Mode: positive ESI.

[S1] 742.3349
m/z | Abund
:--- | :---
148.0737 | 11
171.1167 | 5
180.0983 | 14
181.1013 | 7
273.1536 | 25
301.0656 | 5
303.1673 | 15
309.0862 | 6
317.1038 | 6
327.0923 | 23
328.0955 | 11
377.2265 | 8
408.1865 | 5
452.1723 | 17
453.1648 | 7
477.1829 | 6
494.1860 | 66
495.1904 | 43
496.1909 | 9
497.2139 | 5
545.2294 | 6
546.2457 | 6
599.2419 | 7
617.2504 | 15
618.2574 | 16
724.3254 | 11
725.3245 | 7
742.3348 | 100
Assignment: Losses from the precursor: H2O to 724.3254. Low-mass fragments fit 171.1167 C13H15+. Tentative formulas, best first: C44H49NNaO8+ (100% of fragment height). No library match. Elutes at 5.9 min.

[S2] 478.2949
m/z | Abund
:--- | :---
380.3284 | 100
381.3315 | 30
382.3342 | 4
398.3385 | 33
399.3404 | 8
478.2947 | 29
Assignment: Tentative composition C27H44NO4S+. Estimated probability 0.63. Elutes at 5.9 min.
Annotated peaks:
380.3284 C27H42N+ (loss of H2O4S)
398.3385 C27H44NO+ (loss of SO3)
478.2947 precursor

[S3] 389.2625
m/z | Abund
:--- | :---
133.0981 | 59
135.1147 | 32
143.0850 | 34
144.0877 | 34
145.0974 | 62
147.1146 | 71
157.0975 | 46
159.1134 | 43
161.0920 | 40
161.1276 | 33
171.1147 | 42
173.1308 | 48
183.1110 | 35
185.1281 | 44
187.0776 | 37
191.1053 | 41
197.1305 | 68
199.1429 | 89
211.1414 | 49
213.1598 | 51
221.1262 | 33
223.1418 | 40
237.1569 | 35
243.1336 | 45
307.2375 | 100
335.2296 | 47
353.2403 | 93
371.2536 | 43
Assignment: Losses from the precursor: H2O to 371.2536, 2 H2O to 353.2403, 3 H2O to 335.2296. Tentative formulas, best first: C19H37N2O6+ (85% of fragment height). If right, neutral C19H36N2O6, [M+H]+. Under C19H37N2O6+: fragment formulas: 371.2536 C19H35N2O5+, 353.2403 C19H33N2O4+, 307.2375 C18H31N2O2+, 243.1336 C11H19N2O4+, 213.1598 C11H21N2O2+, 199.1429 C10H19N2O2+, 197.1305 C15H17+, 191.1053 C12H15O2+, 185.1281 C9H17N2O2+, 183.1110 C9H15N2O2+, 173.1308 C13H17+, 161.1276 C7H17N2O2+, 161.0920 C6H13N2O3+, 159.1134 C7H15N2O2+, 157.0975 C7H13N2O2+, 145.0974 C6H13N2O2+, 143.0850 C11H11+, 133.0981 C5H13N2O2+. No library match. Elutes at 5.8 min.

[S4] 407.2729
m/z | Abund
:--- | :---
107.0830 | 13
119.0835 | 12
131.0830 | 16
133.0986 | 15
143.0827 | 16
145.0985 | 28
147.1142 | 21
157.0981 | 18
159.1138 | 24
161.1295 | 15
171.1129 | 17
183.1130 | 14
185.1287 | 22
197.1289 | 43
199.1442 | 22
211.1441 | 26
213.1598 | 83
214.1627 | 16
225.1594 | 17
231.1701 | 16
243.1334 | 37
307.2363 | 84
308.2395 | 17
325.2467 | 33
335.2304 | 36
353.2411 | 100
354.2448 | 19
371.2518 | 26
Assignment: Losses from the precursor: 2 H2O to 371.2518, 3 H2O to 353.2411. Formula: undetermined. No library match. Elutes at 5.8 min.

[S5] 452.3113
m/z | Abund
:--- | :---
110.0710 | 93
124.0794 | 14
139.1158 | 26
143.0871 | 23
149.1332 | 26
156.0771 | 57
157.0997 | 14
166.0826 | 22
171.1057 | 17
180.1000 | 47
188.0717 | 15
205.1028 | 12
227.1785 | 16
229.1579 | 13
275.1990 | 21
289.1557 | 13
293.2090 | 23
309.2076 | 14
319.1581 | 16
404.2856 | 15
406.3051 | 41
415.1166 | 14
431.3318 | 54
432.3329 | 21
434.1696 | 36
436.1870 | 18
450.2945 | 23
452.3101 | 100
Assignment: Tentative composition C24H42N3O5+. Estimated probability 0.56. Elutes at 5.7 min.
Candidates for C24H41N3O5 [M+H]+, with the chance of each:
O=C(O)CCCCCCCCCCCCCCCCC(=O)NC(Cc1cnc[nH]1)C(=O)O (in silico) 11%
none of these 89%
Annotated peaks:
110.0710 C5H8N3+
149.1332 C11H17+
156.0771 C6H10N3O2+
157.0997 C12H13+
166.0826 C4H12N3O4+
180.1000 C10H14NO2+
188.0717 C11H10NO2+
227.1785 C17H23+
229.1579 C16H21O+
275.1990 C18H27O2+
293.2090 C18H29O3+
406.3051 C23H40N3O3+ (loss of CH2O2)
452.3101 precursor

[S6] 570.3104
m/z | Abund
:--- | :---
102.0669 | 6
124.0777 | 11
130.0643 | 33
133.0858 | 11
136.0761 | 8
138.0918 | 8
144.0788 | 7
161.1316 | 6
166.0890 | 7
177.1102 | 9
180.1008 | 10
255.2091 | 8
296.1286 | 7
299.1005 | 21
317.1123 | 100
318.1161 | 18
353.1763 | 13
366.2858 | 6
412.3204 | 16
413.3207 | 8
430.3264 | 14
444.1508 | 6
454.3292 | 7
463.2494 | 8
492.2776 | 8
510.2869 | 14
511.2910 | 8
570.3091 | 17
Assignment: Tentative composition C29H48NO8S+. Estimated probability 0.70. Elutes at 5.7 min.
Annotated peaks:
130.0643 C9H8N+
136.0761 C8H10NO+
138.0918 C8H12NO+
161.1316 C12H17+
166.0890 C6H16NO2S+
180.1008 C10H14NO2+
255.2091 C19H27+
353.1763 C19H29O4S+
366.2858 C18H40NO6+
463.2494 C26H39O5S+
492.2776 C27H42NO5S+ (loss of C2H6O3)
510.2869 C27H44NO6S+ (loss of C2H4O2)
570.3091 precursor

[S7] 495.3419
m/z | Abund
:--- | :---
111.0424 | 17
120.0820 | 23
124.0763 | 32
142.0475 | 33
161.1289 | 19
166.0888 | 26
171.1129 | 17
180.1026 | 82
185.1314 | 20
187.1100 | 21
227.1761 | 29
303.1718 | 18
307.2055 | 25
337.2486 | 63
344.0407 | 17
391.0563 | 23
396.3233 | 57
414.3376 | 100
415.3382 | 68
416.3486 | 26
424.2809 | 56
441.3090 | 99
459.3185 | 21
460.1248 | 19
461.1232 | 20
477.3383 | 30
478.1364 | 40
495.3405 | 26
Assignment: Ion C27H47N2O6+, likely [M+H]+ of C27H46N2O6; structure open. Class: Steroids and steroid derivatives. This scan alone may not settle the call. Estimated probability 0.81. Elutes at 5.7 min.
Candidates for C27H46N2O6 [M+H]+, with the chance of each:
CC(CCC(=O)NCC(N)C(=O)O)C1CCC2C3C(O)CC4CC(O)CCC4(C)C3CC(O)C12C (in silico) 6%
CC(CCC(=O)NC(CN)C(=O)O)C1CCC2C3C(O)CC4CC(O)CCC4(C)C3CC(O)C12C (in silico) 5%
none of these 89%
Annotated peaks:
111.0424 C6H7O2+
124.0763 C7H10NO+
161.1289 C7H17N2O2+
171.1129 C8H15N2O2+
180.1026 C10H14NO2+
185.1314 C14H17+
187.1100 C13H15O+
227.1761 C12H23N2O2+
441.3090 C27H41N2O3+ (loss of 3 H2O)
459.3185 C27H43N2O4+ (loss of 2 H2O)
495.3405 precursor

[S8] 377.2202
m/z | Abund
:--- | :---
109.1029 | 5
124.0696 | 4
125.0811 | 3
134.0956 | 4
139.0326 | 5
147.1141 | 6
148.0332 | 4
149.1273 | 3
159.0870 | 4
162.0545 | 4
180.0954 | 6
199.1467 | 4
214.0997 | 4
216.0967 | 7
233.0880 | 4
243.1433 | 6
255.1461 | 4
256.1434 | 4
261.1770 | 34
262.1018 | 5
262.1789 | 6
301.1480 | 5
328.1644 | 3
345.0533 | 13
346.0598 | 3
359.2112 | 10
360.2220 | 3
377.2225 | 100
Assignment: Losses from the precursor: H2O to 359.2112. Low-mass fragments fit 149.1273 C6H17N2O2+. Formula: undetermined. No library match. Elutes at 5.9 min.

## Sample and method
Organisms in the study include: Homo sapiens, Rattus norvegicus
Acquired on: maXis
Preparation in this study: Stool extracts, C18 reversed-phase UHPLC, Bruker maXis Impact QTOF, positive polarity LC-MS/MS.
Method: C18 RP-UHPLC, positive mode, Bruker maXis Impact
Material: stool
Project: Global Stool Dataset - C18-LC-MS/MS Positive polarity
